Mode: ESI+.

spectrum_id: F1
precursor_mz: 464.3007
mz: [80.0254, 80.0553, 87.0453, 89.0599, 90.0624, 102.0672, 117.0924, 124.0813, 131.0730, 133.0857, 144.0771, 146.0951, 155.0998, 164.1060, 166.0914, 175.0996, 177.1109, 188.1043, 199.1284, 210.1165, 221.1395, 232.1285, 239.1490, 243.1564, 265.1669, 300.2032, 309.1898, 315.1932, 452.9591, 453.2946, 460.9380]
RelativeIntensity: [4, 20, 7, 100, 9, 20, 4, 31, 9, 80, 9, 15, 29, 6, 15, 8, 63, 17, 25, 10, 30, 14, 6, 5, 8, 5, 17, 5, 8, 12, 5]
label: [null, null, null, null, null, null, null, null, null, null, null, "C10H12N+", null, "C10H14NO+", null, null, null, null, null, null, null, null, "C10H23O6+", null, null, null, null, "C20H27O3+ (C6H15NO3 lost)", null, null, null]
ID: C26H42NO6+; most likely C26H41NO6 as [M+H]+. No structure assigned. A better scan would help confirm this. Estimated probability 0.74. tR 230 s.
Structure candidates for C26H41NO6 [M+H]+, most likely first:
CC(CCC(=O)NCC(=O)O)C1CCC2C3C(O)CC4CC(O)CCC4(C)C3CC(=O)C12C (in silico) (14%)
none of these (86%)

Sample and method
Source: Homo sapiens
Mass spectrometer: maXis
Study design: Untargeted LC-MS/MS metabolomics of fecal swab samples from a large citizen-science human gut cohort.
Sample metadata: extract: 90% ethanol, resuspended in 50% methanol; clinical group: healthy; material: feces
Title: AmericanGut3K dataset
